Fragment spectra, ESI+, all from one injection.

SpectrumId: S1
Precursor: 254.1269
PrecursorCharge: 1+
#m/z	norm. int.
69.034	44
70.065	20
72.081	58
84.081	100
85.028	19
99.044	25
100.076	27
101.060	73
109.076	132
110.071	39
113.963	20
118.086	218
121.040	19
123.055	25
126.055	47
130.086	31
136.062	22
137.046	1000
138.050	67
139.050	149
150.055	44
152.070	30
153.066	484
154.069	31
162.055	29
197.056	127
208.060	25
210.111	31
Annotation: Small ions: 118.086 C5H12NO2+, 109.076 C6H9N2+, 84.081 C5H10N+, 72.081 C4H10N+. Eluted at 22 s.

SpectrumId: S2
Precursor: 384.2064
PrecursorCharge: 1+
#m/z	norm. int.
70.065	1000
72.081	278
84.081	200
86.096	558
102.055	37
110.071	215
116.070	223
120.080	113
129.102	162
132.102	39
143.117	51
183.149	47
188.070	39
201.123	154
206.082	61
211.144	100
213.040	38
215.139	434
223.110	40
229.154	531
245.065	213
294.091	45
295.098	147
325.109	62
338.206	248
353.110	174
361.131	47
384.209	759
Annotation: Small ions: 120.080 C8H10N+, 116.070 C5H10NO2+, 86.096 C5H12N+, 84.081 C5H10N+, 72.081 C4H10N+, 70.065 C4H8N+. Often a marker: 86.096 (leucine or isoleucine immonium), 84.081 (lysine or pipecolate immonium), 70.065 (proline immonium); isomers are possible. Eluted at 129 s.

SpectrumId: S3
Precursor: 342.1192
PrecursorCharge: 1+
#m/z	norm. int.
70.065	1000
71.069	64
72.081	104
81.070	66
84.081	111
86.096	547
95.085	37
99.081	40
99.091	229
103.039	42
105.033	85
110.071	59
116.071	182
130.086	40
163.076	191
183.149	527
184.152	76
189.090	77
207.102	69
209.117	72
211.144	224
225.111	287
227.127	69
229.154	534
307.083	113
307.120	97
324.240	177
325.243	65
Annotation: Ion formula probably C12H24NO8S+. Eluted at 135 s.
Peak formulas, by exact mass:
- 307.083 C12H19O7S+
- 163.076 C10H11O2+
- 105.033 C7H5O+
- 103.039 C4H7O3+
- 99.081 C6H11O+
- 81.070 C6H9+

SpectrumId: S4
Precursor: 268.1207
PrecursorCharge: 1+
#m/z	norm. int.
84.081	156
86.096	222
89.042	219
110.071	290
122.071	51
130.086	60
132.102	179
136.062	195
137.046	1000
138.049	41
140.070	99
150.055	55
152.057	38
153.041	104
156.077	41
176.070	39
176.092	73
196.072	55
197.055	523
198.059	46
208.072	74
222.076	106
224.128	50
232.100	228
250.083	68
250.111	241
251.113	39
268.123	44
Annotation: Precursor loses H2O to 250.111, 2 H2O to 232.100. Small ions: 86.096 C5H12N+, 84.081 C5H10N+. Often a marker: 86.096 (leucine or isoleucine immonium), 84.081 (lysine or pipecolate immonium); isomers are possible. Eluted at 22 s.

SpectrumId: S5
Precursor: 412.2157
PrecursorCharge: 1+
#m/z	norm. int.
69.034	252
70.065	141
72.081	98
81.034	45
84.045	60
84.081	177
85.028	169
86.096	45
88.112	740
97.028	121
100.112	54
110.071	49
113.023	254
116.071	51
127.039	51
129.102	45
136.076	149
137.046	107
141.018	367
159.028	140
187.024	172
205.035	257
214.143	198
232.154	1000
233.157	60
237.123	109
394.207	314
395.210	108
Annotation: Precursor loses H2O to 394.207, C6H12O6 to 232.154, C12H20O10 to 88.112. Small ions: 116.071 C5H10NO2+, 113.023 C5H5O3+, 100.112 C6H14N+, 88.112 C5H14N+, 85.028 C4H5O2+, 84.081 C5H10N+, 84.045 C4H6NO+, 72.081 C4H10N+, 70.065 C4H8N+. Often a marker: 84.081 (lysine or pipecolate immonium); isomers are possible. Eluted at 29 s.

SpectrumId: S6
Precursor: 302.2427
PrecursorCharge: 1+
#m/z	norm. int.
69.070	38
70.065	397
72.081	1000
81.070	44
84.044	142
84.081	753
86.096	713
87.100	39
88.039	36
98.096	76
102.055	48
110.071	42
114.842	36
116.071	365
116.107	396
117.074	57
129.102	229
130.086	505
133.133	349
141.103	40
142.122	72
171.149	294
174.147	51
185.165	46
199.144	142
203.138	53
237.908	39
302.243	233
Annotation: Ion formula probably C15H32N3O3+. A better scan would help confirm this. Eluted at 91 s.
Peak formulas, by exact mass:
- 302.243 C15H32N3O3+ precursor
- 203.138 C9H19N2O3+
- 199.144 C10H19N2O2+
- 185.165 C10H21N2O+
- 171.149 C9H19N2O+
- 142.122 C8H16NO+
- 133.133 C6H17N2O+
- 130.086 C6H12NO2+
- 129.102 C6H13N2O+
- 116.107 C6H14NO+
- 116.071 C5H10NO2+
- 110.071 C5H8N3+
- 102.055 C4H8NO2+
- 98.096 C6H12N+
- 86.096 C5H12N+
- 84.081 C5H10N+
- 84.044 C4H6NO+
- 81.070 C6H9+
- 72.081 C4H10N+
- 70.065 C4H8N+

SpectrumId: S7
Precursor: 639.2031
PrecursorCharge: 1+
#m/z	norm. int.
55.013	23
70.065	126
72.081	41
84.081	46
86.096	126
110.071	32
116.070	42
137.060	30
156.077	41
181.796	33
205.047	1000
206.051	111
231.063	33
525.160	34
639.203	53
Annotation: Small ions: 86.096 C5H12N+, 70.065 C4H8N+. Eluted at 182 s.

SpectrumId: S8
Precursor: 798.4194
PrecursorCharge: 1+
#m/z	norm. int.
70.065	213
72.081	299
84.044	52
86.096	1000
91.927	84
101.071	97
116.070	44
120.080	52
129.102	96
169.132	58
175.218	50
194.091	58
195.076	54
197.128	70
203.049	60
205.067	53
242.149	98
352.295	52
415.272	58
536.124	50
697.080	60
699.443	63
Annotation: Small ions: 120.080 C8H10N+, 101.071 C4H9N2O+, 86.096 C5H12N+, 84.044 C4H6NO+, 72.081 C4H10N+, 70.065 C4H8N+. Often a marker: 86.096 (leucine or isoleucine immonium), 70.065 (proline immonium); isomers are possible. Eluted at 159 s.

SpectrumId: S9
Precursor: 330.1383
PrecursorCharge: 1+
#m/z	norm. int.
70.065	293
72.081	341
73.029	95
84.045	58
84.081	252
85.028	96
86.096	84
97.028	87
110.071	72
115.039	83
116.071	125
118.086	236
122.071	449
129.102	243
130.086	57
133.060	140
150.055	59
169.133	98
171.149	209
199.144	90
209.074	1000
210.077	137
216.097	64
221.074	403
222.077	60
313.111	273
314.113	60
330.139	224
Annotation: Ion formula probably C16H20N5OS+. Eluted at 22 s.
Peak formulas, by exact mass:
- 330.139 C16H20N5OS+ precursor
- 313.111 C16H17N4OS+
- 221.074 C11H13N2OS+
- 209.074 C10H13N2OS+
- 129.102 C6H13N2O+
- 122.071 C6H8N3+
- 110.071 C5H8N3+
- 86.096 C5H12N+
- 84.081 C5H10N+
- 84.045 C4H6NO+
- 72.081 C4H10N+
- 70.065 C4H8N+
Ranked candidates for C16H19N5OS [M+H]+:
- O=C(c1ccc(SCc2nc(C3CC3)n[nH]2)nc1)N1CCCC1: 0.35
- other: 0.65

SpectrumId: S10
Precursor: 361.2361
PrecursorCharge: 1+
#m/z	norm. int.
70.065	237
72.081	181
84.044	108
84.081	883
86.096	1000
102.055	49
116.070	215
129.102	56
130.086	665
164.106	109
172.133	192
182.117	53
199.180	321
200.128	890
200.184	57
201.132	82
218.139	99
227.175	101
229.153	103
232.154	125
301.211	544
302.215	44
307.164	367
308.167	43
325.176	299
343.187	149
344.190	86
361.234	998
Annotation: C17H33N2O6+; most likely C17H32N2O6 as [M+H]+. No structure assigned. Likely class: Carboxylic acids and derivatives. Eluted at 98 s.
Peak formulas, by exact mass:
- 361.234 C17H33N2O6+ precursor
- 301.211 C15H29N2O4+
- 232.154 C11H22NO4+
- 229.153 C11H21N2O3+
- 227.175 C12H23N2O2+
- 218.139 C10H20NO4+
- 200.128 C10H18NO3+
- 199.180 C11H23N2O+
- 182.117 C10H16NO2+
- 172.133 C9H18NO2+
- 164.106 C10H14NO+
- 130.086 C6H12NO2+
- 129.102 C6H13N2O+
- 116.070 C5H10NO2+
- 102.055 C4H8NO2+
- 86.096 C5H12N+
- 84.081 C5H10N+
- 84.044 C4H6NO+
- 72.081 C4H10N+
- 70.065 C4H8N+

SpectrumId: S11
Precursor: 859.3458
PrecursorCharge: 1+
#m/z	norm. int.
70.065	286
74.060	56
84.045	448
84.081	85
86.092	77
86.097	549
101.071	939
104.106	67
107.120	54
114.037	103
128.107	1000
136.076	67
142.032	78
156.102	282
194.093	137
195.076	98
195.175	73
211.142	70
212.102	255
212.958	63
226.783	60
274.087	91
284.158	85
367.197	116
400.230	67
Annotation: Small ions: 104.106 C5H14NO+, 101.071 C4H9N2O+, 86.097 C5H12N+, 84.081 C5H10N+, 84.045 C4H6NO+, 74.060 C3H8NO+, 70.065 C4H8N+. Often a marker: 86.097 (leucine or isoleucine immonium), 84.045 (glutamate or glutamine fragment), 70.065 (proline immonium); isomers are possible. Eluted at 156 s.

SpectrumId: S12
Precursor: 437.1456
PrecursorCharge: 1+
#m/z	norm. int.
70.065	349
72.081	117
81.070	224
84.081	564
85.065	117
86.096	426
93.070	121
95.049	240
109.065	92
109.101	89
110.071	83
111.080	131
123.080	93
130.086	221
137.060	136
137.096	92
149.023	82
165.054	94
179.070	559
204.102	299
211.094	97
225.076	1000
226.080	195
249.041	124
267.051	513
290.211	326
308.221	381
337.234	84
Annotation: Small ions: 109.101 C8H13+, 93.070 C7H9+, 86.096 C5H12N+, 84.081 C5H10N+, 81.070 C6H9+, 72.081 C4H10N+, 70.065 C4H8N+. Often a marker: 86.096 (leucine or isoleucine immonium), 84.081 (lysine or pipecolate immonium), 70.065 (proline immonium); isomers are possible. Ranked ion formulas (unconfirmed): C22H21N4O6+ (89% of fragment height). Eluted at 165 s.

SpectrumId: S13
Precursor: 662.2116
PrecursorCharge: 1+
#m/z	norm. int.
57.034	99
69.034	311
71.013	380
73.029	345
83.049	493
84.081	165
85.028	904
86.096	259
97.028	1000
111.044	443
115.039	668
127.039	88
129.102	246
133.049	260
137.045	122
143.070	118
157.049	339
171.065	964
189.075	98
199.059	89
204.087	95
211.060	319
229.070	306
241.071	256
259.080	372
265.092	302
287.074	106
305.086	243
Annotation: Ion formula probably C24H40NO20+. Likely class: Organooxygen compounds. A better scan would help confirm this. Eluted at 23 s.
Peak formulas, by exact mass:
- 305.086 C12H17O9+
- 265.092 C10H17O8+
- 259.080 C11H15O7+
- 241.071 C11H13O6+
- 229.070 C10H13O6+
- 211.060 C10H11O5+
- 204.087 C8H14NO5+
- 199.059 C9H11O5+
- 189.075 C8H13O5+
- 171.065 C8H11O4+
- 157.049 C7H9O4+
- 143.070 C7H11O3+
- 137.045 C4H9O5+
- 133.049 C5H9O4+
- 127.039 C6H7O3+
- 115.039 C5H7O3+
- 111.044 C6H7O2+
- 97.028 C5H5O2+
- 85.028 C4H5O2+
- 83.049 C5H7O+
- 73.029 C3H5O2+
- 71.013 C3H3O2+
- 69.034 C4H5O+
- 57.034 C3H5O+

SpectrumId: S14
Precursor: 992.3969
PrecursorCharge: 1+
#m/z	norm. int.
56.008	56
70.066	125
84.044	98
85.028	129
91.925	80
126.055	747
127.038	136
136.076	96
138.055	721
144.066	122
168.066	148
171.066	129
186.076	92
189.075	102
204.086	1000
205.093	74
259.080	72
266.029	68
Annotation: Ion formula probably C38H66N5O25+. Eluted at 192 s.
Peak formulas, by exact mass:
- 259.080 C11H15O7+
- 205.093 C6H13N4O4+
- 189.075 C8H13O5+
- 168.066 C8H10NO3+
- 144.066 C6H10NO3+
- 138.055 C7H8NO2+
- 136.076 C8H10NO+
- 127.038 C6H7O3+
- 126.055 C6H8NO2+
- 85.028 C4H5O2+
- 84.044 C4H6NO+
- 70.066 C4H8N+

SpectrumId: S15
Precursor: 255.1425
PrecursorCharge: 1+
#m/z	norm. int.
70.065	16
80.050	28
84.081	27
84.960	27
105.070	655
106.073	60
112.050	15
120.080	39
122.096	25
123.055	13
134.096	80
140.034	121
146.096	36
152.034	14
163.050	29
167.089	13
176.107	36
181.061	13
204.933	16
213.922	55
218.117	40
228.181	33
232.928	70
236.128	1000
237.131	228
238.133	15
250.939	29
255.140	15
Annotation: Ion formula probably C13H20NO4+. What was isolated is the M+1 isotope of that ion. Eluted at 51 s.

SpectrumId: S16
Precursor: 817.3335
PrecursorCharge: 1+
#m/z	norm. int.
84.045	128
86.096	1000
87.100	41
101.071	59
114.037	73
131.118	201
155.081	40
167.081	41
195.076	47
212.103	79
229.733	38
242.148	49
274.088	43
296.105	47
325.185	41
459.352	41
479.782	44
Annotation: Small ions: 101.071 C4H9N2O+, 86.096 C5H12N+, 84.045 C4H6NO+. Often a marker: 86.096 (leucine or isoleucine immonium); isomers are possible. Eluted at 111 s.

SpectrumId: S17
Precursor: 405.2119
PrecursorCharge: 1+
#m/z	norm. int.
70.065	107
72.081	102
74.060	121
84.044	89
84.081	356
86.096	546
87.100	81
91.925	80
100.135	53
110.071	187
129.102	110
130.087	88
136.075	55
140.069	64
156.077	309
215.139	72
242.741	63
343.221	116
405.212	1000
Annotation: Small ions: 86.096 C5H12N+, 84.081 C5H10N+, 84.044 C4H6NO+, 74.060 C3H8NO+, 72.081 C4H10N+, 70.065 C4H8N+. Often a marker: 86.096 (leucine or isoleucine immonium), 84.081 (lysine or pipecolate immonium), 84.044 (glutamate or glutamine fragment); isomers are possible. Eluted at 84 s.

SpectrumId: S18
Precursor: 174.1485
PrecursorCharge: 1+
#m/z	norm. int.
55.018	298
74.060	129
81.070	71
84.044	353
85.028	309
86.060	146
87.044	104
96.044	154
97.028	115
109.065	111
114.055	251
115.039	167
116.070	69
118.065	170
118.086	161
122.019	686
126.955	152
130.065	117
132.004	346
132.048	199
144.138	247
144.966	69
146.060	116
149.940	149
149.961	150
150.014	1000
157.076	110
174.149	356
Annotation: Ion formula probably C9H20NO2+. Much of the strong signal is not assigned to this ion. Eluted at 50 s.

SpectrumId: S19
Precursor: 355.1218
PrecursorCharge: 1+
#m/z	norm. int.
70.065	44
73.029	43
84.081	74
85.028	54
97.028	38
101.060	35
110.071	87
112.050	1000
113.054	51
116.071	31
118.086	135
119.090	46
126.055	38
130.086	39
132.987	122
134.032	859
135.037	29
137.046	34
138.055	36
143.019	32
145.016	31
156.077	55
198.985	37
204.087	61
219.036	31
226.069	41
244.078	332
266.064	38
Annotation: Small ions: 118.086 C5H12NO2+, 85.028 C4H5O2+, 84.081 C5H10N+. Eluted at 18 s.

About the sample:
Organism: Mus musculus
Acquired on: Q Exactive
Preparation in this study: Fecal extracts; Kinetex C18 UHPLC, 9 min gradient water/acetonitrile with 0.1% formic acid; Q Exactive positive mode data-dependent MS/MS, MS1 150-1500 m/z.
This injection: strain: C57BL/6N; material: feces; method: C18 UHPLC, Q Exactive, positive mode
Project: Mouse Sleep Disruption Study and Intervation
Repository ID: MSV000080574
